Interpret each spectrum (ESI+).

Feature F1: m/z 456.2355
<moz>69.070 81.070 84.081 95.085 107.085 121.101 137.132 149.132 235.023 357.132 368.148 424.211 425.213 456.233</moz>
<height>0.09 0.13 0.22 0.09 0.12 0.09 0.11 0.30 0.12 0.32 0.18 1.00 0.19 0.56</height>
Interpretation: Ion formula C24H35NNaO6+; adduct and structure open. This scan alone may not settle the call. Retention 450 s.

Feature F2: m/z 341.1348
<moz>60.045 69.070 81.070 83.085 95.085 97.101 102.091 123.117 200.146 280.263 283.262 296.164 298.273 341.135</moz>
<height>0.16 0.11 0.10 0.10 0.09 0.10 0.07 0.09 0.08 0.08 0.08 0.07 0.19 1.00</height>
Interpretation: Small ions: 123.117 C9H15+, 102.091 C5H12NO+, 97.101 C7H13+, 95.085 C7H11+, 83.085 C6H11+, 81.070 C6H9+, 69.070 C5H9+, 60.045 C2H6NO+. Formula: undetermined. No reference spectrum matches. Retention 451 s.

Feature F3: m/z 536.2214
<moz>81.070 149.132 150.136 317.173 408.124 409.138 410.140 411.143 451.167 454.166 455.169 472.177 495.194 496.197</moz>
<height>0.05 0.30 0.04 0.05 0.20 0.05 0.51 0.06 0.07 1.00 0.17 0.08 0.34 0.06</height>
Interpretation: Small ions: 149.132 C11H17+, 81.070 C6H9+. Formula: undetermined. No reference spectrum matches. Retention 451 s.

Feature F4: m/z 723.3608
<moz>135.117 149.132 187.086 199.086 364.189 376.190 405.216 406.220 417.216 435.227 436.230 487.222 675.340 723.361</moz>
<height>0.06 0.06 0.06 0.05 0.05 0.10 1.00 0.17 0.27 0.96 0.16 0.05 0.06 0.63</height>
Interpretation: Small ions: 149.132 C11H17+, 135.117 C10H15+. Formula: undetermined. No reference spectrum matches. Retention 452 s.

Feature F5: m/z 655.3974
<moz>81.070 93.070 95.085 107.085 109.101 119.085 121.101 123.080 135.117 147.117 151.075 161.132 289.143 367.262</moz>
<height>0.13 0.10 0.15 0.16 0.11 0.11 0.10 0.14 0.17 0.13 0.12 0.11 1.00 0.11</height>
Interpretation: Tentative formulas, best first: C42H55O6+ 0.73. The first would be C42H54O6 as [M+H]+. Under C42H55O6+: assigned ions: 367.262 C25H35O2+, 289.143 C17H21O4+, 161.132 C12H17+, 151.075 C9H11O2+, 147.117 C11H15+, 135.117 C10H15+, 123.080 C8H11O+, 121.101 C9H13+, 119.085 C9H11+, 109.101 C8H13+, 107.085 C8H11+, 95.085 C7H11+, 93.070 C7H9+, 81.070 C6H9+. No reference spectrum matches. Retention 453 s.

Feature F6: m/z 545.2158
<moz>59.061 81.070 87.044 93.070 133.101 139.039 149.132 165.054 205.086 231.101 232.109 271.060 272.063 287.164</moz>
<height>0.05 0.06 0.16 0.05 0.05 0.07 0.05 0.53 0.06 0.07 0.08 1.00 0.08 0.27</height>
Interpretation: Tentative formulas, best first: C32H33O8+ 0.82. Under C32H33O8+: fragment formulas: 287.164 C18H23O3+, 271.060 C15H11O5+, 231.101 C14H15O3+, 205.086 C12H13O3+, 165.054 C9H9O3+, 149.132 C11H17+, 139.039 C7H7O3+, 133.101 C10H13+, 93.070 C7H9+, 87.044 C4H7O2+, 81.070 C6H9+. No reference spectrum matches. Retention 464 s.

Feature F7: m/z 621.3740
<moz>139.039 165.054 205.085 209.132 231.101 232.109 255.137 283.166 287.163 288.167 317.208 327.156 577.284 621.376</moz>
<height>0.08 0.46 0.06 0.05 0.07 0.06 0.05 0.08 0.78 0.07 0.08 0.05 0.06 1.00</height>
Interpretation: Small ions: 139.039 C7H7O3+. Tentative formulas, best first: C36H54NaO7+ 0.09. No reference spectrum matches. Retention 468 s.

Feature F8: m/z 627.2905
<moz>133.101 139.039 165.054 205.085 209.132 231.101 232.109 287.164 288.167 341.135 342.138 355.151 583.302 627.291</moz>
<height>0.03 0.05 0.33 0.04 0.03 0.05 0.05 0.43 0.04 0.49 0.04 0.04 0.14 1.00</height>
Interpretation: Precursor loses CO2 to 583.302. Small ions: 139.039 C7H7O3+, 133.101 C10H13+. Tentative formulas, best first: C36H44NaO8+ 0.13. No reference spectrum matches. Retention 470 s.

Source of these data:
Organism or sample type: Alternaria
Instrument: Q Exactive
This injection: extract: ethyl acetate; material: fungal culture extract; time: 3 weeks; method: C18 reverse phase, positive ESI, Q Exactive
Data set: Chemical and Genetic Fungal Diversity
Repository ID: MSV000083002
